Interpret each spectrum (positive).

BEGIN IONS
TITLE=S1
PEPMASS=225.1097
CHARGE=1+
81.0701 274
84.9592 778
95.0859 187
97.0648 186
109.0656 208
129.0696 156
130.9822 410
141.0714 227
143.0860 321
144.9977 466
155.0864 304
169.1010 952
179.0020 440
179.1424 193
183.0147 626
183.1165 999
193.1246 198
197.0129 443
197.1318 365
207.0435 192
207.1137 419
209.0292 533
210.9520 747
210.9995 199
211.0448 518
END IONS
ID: Ion formula probably C10H18NaO4+. Another ion of the same compound would help confirm this. The spectrum may be mixed. Retention time: 10.4 min. Energy setting: 32.

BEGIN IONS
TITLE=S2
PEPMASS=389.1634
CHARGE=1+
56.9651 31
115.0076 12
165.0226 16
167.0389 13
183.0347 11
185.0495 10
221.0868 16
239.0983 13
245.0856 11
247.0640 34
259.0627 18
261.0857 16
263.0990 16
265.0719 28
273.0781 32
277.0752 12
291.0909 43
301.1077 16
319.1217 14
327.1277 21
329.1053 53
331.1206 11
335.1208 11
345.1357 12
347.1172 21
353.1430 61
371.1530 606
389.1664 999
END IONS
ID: Reads as metal adduct ion. Retention time: 10.4 min. Energy setting: 32.

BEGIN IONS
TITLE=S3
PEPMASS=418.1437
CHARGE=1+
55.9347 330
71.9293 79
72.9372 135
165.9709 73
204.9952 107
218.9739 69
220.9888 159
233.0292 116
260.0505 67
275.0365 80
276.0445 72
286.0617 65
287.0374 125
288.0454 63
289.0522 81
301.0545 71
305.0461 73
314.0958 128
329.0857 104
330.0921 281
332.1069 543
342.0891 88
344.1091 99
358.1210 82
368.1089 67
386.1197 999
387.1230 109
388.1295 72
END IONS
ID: Likely iron adduct ion: FeC18H33NO4Cl+. Retention time: 10.4 min. Energy setting: 32.

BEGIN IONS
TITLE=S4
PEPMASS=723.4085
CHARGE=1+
355.1790 23
373.1982 999 C20H30NaO5+
655.3591 11
END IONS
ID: Ion formula probably C40H60NaO10+. Retention time: 10.4 min. Energy setting: 32.

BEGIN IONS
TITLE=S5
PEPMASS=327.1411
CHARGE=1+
51.0212 227
98.9844 999
121.0629 468 C6H10NaO+
123.0424 418 C5H8NaO2+
137.0580 889 C6H10NaO2+ (C8H14O5 lost)
197.0784 617 C8H14NaO4+ (C6H10O3 lost)
313.2052 308
END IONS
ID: Ion formula probably C14H24NaO7+. This spectrum alone may not be enough to confirm it. Retention time: 10.4 min. Energy setting: 32.

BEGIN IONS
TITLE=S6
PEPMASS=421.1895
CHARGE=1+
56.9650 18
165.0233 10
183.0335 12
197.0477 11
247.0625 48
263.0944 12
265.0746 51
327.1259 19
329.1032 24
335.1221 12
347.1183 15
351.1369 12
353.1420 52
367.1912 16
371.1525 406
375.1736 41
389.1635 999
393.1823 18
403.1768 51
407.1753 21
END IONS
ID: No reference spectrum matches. Ranked ion formulas (unconfirmed): C21H30N2O5P+ (score 0.35, explains 75%). Neutral losses: CH4O to 389.1635. Retention time: 10.4 min. Energy setting: 32.

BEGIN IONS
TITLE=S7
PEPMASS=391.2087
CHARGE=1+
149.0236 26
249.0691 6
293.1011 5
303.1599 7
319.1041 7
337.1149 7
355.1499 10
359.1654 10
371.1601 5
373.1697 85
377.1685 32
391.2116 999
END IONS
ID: Ion formula probably C20H32NaO6+. A better scan would help confirm this. Retention time: 10.4 min. Energy setting: 32.

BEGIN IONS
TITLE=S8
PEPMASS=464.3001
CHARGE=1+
51.9401 112
71.0852 146 C5H11+
81.0697 201 C6H9+
85.0268 91
99.0804 222 C6H11O+
117.0693 140 C9H9+
143.0840 146
157.1009 169 C12H13+
185.0965 367 C13H13O+
192.1011 168 C11H14NO2+
202.1209 116
203.1058 143
206.0805 184 C11H12NO3+
208.1312 161
220.0946 166
222.1466 207
224.0909 522
233.0719 105
234.1478 216
238.1072 999 C12H16NO4+
302.7765 183
334.2329 161
364.1760 410 C19H26NO6+ (C7H16 lost)
386.1203 127
396.1782 106
418.2732 395 C25H38O5+•
446.0905 144
446.2626 464
END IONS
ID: Ion formula probably C26H42NO6+. Retention time: 10.4 min. Energy setting: 32.

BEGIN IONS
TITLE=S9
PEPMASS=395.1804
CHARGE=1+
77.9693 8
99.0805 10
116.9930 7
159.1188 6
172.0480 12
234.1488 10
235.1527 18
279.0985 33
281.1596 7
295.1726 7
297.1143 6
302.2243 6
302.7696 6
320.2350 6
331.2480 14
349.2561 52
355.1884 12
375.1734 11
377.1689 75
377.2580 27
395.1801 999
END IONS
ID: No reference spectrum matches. No confident formula. Neutral losses: HF to 375.1734. By mass alone: 99.0805 C6H11O+. Retention time: 10.4 min. Energy setting: 32.

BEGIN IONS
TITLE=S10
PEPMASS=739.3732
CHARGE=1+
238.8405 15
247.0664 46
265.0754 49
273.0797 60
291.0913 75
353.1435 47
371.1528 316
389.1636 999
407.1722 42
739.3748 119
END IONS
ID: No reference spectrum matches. No confident formula. Retention time: 10.4 min. Energy setting: 32.

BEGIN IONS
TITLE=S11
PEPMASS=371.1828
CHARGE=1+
283.1324 7 C18H19O3+ (C2H9NaO2 lost)
301.1402 5 C16H22NaO4+ (C4H6O lost)
353.1721 61 C20H26NaO4+ (H2O lost)
371.1823 999 C20H28NaO5+ precursor
END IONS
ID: C20H28NaO5+; most likely C20H28O5 as [M+Na]+. No structure assigned. Retention time: 10.4 min. Energy setting: 32.
Candidates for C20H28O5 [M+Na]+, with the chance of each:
  Isocohumulone, CC(C)=CCC(=O)C1(O)C(O)=C(C(=O)C(C)C)C(=O)C1CC=C(C)C (0.25)
  C=C(C)C1CC2(O)C(CC3C(=O)C(C(=O)C(C)C)=C(O)C32O)C1(C)C (0.13)
  other (0.62)

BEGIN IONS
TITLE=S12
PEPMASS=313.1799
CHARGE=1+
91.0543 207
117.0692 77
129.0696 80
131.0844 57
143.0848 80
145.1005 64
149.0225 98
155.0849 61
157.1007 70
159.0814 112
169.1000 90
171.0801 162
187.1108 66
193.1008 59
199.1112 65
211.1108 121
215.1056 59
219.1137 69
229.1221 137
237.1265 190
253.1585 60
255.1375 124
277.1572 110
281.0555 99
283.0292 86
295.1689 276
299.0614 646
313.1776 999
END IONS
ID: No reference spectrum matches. No confident formula. Neutral losses: H2O to 295.1689. By mass alone: 157.1007 C12H13+, 129.0696 C10H9+, 91.0543 C7H7+. Often a marker: 91.0543 (benzyl or tropylium); isomers are possible. Retention time: 10.4 min. Energy setting: 32.

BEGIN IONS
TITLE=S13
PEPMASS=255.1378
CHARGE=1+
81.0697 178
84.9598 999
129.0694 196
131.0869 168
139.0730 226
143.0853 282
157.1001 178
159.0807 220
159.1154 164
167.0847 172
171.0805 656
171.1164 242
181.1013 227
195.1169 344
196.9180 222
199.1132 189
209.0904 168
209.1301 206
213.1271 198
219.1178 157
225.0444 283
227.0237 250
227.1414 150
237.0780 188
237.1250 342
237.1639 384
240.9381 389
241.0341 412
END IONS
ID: Ion formula probably C17H19O2+. Retention time: 10.5 min. Energy setting: 32.

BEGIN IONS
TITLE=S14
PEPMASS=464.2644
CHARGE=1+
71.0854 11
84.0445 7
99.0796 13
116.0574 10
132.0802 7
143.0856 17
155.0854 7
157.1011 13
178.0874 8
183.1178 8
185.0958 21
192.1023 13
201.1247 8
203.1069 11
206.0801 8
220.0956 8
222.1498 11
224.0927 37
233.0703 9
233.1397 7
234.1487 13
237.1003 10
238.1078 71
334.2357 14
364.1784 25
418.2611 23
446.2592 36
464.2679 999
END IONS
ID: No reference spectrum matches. No confident formula. By mass alone: 157.1011 C12H13+, 155.0854 C12H11+, 143.0856 C11H11+, 84.0445 C4H6NO+, 71.0854 C5H11+. Retention time: 10.5 min. Energy setting: 32.

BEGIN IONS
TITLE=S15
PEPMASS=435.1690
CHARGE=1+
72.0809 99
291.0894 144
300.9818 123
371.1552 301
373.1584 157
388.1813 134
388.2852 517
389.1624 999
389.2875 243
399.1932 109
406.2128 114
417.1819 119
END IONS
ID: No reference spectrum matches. No confident formula. Neutral losses: HCl to 399.1932. By mass alone: 72.0809 C4H10N+. Retention time: 10.5 min. Energy setting: 32.

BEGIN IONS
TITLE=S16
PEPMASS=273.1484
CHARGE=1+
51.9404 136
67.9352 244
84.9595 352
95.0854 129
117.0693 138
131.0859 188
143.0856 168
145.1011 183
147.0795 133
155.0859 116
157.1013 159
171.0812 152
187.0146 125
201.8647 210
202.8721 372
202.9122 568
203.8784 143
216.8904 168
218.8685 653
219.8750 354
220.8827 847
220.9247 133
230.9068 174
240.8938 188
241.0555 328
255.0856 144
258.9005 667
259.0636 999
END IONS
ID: The ion is C17H21O3+. A better scan would help confirm this. Much of the strong signal is not assigned to this ion. The spectrum may be mixed. Retention time: 10.5 min. Energy setting: 32.

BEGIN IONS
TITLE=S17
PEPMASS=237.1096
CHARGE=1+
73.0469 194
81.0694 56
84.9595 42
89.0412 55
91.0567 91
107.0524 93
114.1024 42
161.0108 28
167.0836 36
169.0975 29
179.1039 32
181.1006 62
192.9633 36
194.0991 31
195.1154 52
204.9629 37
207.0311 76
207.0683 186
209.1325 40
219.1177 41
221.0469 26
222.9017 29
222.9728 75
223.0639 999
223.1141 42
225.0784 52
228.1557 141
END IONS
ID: Reads as siloxane background ion. The spectrum may be mixed. Retention time: 10.5 min. Energy setting: 32.

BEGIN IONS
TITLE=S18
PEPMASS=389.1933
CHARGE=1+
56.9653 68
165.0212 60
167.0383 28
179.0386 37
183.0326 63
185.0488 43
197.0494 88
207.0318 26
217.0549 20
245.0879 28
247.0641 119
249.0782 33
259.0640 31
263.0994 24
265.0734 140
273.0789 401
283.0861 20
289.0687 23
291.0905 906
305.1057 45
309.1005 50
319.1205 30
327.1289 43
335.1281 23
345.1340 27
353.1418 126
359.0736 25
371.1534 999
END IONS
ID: Ion formula probably C20H30NaO6+. Another ion of the same compound would help confirm this. The spectrum may be mixed. Retention time: 10.5 min. Energy setting: 32.

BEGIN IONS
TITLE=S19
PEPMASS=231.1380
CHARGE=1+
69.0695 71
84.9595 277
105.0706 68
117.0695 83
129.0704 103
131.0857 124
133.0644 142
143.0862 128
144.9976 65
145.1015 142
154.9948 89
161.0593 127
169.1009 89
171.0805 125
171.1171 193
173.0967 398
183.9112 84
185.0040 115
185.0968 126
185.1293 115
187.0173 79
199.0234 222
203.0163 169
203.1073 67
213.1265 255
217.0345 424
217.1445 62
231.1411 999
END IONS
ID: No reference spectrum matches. No confident formula. Neutral losses: H2O to 213.1265, C2H4O2 to 171.1171. By mass alone: 171.1171 C13H15+, 169.1009 C13H13+, 145.1015 C11H13+, 143.0862 C11H11+, 131.0857 C10H11+, 129.0704 C10H9+, 117.0695 C9H9+, 69.0695 C5H9+. The spectrum may be mixed. Retention time: 10.5 min. Energy setting: 32.

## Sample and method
Mass spectrometer: Thermo Q Exactive HF-X Orbitrap
Run type: pooled QC
Sample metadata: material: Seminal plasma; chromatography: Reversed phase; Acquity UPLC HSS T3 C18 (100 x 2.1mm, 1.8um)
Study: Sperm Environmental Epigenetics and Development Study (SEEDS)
